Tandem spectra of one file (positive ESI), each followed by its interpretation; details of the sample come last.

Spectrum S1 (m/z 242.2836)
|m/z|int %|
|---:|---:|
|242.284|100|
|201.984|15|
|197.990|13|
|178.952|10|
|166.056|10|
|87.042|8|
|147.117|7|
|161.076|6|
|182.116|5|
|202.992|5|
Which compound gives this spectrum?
Ion formula probably C16H36N+. RT = 13.9 min

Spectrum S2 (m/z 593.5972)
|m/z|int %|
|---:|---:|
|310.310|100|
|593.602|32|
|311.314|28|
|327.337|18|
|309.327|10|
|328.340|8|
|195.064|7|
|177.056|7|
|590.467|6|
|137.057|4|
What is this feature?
Ion formula probably C38H77N2O2+. This spectrum alone may not be enough to confirm it. Confidence 0.62. RT = 13.4 min.
Possible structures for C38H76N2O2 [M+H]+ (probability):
  CCCCCCCCCCCCCCCCCC(=O)NCCNC(=O)CCCCCCCCCCCCCCCCC 0.39
  none of these 0.61
Peak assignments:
  593.602 precursor
  327.337 C20H43N2O+
  310.310 C20H40NO+
  309.327 C20H41N2+

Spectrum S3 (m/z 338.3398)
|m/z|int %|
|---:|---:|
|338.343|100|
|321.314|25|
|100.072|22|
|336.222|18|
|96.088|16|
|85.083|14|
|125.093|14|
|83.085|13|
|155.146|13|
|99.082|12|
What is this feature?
Ion formula probably C22H44NO+. A better scan would help confirm this. RT = 13.7 min

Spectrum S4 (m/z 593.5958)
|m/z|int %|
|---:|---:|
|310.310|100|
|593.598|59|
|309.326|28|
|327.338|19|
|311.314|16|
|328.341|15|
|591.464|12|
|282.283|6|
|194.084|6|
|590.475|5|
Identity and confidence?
Candidate ion formulas, none certain: C38H77N2O2+ (50% of fragment height). Top candidate: [M+H]+ of C38H76N2O2. Assuming C38H77N2O2+: fragments: 327.338 C20H43N2O+, 310.310 C20H40NO+, 309.326 C20H41N2+. RT = 13.3 min

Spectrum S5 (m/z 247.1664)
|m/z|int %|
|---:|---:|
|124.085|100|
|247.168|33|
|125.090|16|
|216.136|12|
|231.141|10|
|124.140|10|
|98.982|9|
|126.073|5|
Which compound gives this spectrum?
Ion formula probably C12H19N6+. A better scan would help confirm this. Some main peaks are unassigned, so the spectrum may be mixed. RT = 13.5 min

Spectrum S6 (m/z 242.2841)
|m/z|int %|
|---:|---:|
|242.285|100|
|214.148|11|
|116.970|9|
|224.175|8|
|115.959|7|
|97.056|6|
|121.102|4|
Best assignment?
Ion formula probably C16H36N+. RT = 13.3 min

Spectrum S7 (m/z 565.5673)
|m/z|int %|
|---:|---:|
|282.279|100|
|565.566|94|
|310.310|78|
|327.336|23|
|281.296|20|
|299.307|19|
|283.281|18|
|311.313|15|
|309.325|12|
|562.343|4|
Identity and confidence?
Tentatively N-[2-(hexadecanoylamino)ethyl]octadecanamide, CCCCCCCCCCCCCCCCCC(=O)NCCNC(=O)CCCCCCCCCCCCCCC or a related isomer (C36H72N2O2, [M+H]+). Confidence 0.54. RT = 13.3 min.
Possible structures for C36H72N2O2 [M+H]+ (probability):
  N-[2-(hexadecanoylamino)ethyl]octadecanamide, CCCCCCCCCCCCCCCCCC(=O)NCCNC(=O)CCCCCCCCCCCCCCC 0.54
  none of these 0.46
Peak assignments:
  565.566 precursor
  327.336 C20H43N2O+
  310.310 C20H40NO+
  309.325 C20H41N2+
  299.307 C18H39N2O+
  282.279 C18H36NO+
  281.296 C18H37N2+

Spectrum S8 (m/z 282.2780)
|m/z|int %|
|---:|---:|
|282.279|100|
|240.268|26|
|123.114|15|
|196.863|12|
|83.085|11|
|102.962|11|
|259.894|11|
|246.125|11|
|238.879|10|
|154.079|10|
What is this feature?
Ion C18H36NO+, likely [M+H]+ of C18H35NO; structure open. RT = 14.1 min

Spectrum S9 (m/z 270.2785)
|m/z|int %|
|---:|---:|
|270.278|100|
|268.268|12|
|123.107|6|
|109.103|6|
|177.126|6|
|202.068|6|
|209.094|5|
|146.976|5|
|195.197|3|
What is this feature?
Ion formula probably C17H36NO+. A better scan would help confirm this. RT = 13.6 min

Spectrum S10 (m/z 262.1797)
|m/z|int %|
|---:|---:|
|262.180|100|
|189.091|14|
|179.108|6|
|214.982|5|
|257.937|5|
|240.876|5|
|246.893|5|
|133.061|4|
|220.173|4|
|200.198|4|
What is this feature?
Ion formula probably C16H24NO2+. RT = 13.7 min

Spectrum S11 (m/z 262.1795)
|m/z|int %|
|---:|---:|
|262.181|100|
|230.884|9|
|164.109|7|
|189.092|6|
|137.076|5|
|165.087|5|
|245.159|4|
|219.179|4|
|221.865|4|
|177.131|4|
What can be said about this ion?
Ion formula probably C16H24NO2+. A better scan would help confirm this. RT = 13.7 min

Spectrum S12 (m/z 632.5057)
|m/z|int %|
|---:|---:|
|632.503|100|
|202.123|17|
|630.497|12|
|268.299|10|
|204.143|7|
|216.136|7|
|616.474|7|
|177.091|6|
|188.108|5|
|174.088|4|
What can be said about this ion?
Candidate ion formulas, none certain: C35H70NO8+ (78% of fragment height). RT = 14.0 min

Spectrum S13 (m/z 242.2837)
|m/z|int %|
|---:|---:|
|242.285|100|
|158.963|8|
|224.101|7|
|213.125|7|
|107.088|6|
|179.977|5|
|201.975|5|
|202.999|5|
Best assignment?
Ion formula probably C16H36N+. RT = 13.9 min

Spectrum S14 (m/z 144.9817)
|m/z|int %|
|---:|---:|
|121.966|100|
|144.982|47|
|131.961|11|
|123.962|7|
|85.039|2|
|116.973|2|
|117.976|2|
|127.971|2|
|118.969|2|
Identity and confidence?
Likely inorganic or metal-containing ion. Confidence 0.80. RT = 14.0 min

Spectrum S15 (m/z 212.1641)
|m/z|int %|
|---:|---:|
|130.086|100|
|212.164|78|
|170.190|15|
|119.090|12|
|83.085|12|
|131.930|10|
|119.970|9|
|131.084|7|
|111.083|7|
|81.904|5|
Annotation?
Ion C12H22NO2+, likely [M+H]+ of C12H21NO2; structure open. A better scan would help confirm this. Confidence 0.81. RT = 14.0 min.
Possible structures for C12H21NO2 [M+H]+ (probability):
  1-(cyclohexylamino)cyclopentane-1-carboxylic acid, O=C(O)C1(NC2CCCCC2)CCCC1 0.13
  cyclohexyl piperidine-2-carboxylate, O=C(OC1CCCCC1)C1CCCCN1 0.04
  cyclohexyl piperidine-1-carboxylate, O=C(OC1CCCCC1)N1CCCCC1 0.03
  none of these 0.80
Peak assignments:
  212.164 precursor
  131.084 C10H11+ (loss of C2H11NO2)
  130.086 C6H12NO2+ (loss of C6H10)
  83.085 C6H11+ (loss of C6H11NO2)

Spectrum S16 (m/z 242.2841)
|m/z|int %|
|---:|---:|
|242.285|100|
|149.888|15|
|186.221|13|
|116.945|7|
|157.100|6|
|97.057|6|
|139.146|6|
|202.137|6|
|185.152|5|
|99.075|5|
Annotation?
Composition C16H36N+; not identified further. RT = 13.3 min

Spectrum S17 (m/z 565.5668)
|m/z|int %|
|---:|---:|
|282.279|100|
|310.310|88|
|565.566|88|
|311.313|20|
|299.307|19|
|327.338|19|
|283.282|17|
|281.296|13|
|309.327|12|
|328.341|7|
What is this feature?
Tentatively N-[2-(hexadecanoylamino)ethyl]octadecanamide, CCCCCCCCCCCCCCCCCC(=O)NCCNC(=O)CCCCCCCCCCCCCCC or a related isomer (C36H72N2O2, [M+H]+). Confidence 0.56. RT = 13.4 min.
Possible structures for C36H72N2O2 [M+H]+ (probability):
  N-[2-(hexadecanoylamino)ethyl]octadecanamide, CCCCCCCCCCCCCCCCCC(=O)NCCNC(=O)CCCCCCCCCCCCCCC 0.56
  none of these 0.44
Peak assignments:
  565.566 precursor
  327.338 C20H43N2O+
  310.310 C20H40NO+
  309.327 C20H41N2+
  299.307 C18H39N2O+
  282.279 C18H36NO+
  281.296 C18H37N2+

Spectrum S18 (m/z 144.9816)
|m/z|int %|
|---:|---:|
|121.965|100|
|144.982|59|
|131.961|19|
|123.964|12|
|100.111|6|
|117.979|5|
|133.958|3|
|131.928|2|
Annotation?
Likely inorganic or metal-containing ion. Confidence 0.80. RT = 13.5 min

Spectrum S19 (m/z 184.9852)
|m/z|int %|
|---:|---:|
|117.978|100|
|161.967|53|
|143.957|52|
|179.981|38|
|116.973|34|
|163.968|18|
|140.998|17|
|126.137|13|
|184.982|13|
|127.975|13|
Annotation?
Likely inorganic or metal-containing ion. Confidence 0.80. RT = 14.1 min

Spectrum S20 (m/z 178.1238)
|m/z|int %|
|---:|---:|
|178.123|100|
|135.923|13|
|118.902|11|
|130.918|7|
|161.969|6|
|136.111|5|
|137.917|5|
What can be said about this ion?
Composition C11H16NO+; not identified further. A better scan would help confirm this. RT = 14.2 min

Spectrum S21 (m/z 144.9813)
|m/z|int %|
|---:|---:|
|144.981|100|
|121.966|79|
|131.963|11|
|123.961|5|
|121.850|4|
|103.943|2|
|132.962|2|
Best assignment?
Likely inorganic or metal-containing ion. Confidence 0.80. RT = 13.5 min

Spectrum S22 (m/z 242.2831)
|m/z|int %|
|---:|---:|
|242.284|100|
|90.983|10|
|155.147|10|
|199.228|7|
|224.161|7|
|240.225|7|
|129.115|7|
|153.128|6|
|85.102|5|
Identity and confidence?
Ion formula probably C16H36N+. RT = 13.6 min

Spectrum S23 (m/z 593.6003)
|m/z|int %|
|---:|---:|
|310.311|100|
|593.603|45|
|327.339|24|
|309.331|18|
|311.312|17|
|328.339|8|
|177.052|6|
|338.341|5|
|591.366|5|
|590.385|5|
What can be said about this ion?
Ion formula probably C38H77N2O2+. This spectrum alone may not be enough to confirm it. Confidence 0.59. RT = 13.4 min.
Possible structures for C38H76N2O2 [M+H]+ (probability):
  CCCCCCCCCCCCCCCCCC(=O)NCCNC(=O)CCCCCCCCCCCCCCCCC 0.39
  none of these 0.61
Peak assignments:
  593.603 precursor
  338.341 C22H44NO+
  327.339 C20H43N2O+
  310.311 C20H40NO+

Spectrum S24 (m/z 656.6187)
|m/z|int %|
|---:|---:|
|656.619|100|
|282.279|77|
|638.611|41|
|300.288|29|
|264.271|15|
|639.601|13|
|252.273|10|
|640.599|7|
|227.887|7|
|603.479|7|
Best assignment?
Ion C40H82NO5+, likely [M+H]+ of C40H81NO5; structure open. Class: Sphingolipids. Confidence 0.80. RT = 13.7 min.
Peak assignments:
  656.619 precursor
  638.611 C40H80NO4+ (loss of H2O)
  300.288 C18H38NO2+
  282.279 C18H36NO+

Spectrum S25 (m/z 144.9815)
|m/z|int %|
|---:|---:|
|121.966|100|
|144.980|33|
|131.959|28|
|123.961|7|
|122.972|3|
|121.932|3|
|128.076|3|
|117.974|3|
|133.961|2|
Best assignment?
Likely inorganic or metal-containing ion. Confidence 0.80. RT = 14.0 min

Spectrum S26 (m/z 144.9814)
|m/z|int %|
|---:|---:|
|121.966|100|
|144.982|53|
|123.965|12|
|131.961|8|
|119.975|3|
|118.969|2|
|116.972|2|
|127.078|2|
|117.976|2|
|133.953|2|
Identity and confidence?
Likely inorganic or metal-containing ion. Confidence 0.80. RT = 14.0 min

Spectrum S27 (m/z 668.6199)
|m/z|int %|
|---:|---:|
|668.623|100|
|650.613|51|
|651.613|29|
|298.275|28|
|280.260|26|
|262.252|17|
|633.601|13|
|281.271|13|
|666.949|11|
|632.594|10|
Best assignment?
Composition C41H82NO5+; not identified further. RT = 13.6 min

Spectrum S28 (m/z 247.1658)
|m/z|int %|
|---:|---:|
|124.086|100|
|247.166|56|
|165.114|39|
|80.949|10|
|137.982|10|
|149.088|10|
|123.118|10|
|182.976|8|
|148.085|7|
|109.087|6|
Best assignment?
Composition C11H23N2O4+; not identified further. A better scan would help confirm this. RT = 14.1 min

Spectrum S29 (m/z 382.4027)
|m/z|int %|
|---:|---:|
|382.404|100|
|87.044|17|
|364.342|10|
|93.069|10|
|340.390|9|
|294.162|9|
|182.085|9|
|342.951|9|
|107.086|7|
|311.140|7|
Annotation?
Mass differences fit C2H2O to 340.390. RT = 13.9 min

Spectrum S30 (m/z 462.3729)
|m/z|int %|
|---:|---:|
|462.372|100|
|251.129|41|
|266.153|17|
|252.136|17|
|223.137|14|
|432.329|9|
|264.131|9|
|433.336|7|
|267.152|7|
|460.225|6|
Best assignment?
Candidate ion formulas, none certain: C32H48NO+ (39% of fragment height). RT = 13.3 min

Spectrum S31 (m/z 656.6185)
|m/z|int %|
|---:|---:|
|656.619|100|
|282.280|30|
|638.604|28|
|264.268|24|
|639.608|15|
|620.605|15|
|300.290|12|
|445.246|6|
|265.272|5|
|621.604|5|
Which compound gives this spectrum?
Probably Cer 40:0;O4, C40H81NO5, as [M+H]+. Confidence 0.74. RT = 13.7 min.
Peak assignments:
  656.619 precursor
  638.604 C40H80NO4+ (loss of H2O)
  300.290 C18H38NO2+
  282.280 C18H36NO+
  264.268 C18H34N+

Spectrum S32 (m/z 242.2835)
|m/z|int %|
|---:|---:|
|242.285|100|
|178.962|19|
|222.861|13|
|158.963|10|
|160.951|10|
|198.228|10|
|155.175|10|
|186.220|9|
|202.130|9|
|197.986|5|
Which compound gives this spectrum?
Ion formula probably C16H36N+. RT = 13.5 min

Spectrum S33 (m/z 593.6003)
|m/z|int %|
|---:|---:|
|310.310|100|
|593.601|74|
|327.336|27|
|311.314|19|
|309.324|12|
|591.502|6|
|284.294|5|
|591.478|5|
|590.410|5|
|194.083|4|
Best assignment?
Ion formula probably C38H77N2O2+. This spectrum alone may not be enough to confirm it. Confidence 0.59. RT = 13.3 min.
Possible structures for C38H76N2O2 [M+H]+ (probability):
  CCCCCCCCCCCCCCCCCC(=O)NCCNC(=O)CCCCCCCCCCCCCCCCC 0.39
  none of these 0.61
Peak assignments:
  593.601 precursor
  327.336 C20H43N2O+
  310.310 C20H40NO+
  309.324 C20H41N2+
  284.294 C18H38NO+

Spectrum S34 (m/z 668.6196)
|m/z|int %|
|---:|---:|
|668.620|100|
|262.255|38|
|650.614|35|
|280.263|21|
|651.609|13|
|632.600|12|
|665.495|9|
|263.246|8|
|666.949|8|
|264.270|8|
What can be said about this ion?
Composition C41H82NO5+; not identified further. A better scan would help confirm this. RT = 13.6 min

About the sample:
Acquired on: maXis
Study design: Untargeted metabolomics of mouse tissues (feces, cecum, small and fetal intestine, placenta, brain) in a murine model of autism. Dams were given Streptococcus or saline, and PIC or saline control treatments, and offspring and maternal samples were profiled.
This injection: run type: blank
Title: CalTech murine model autism study
MassIVE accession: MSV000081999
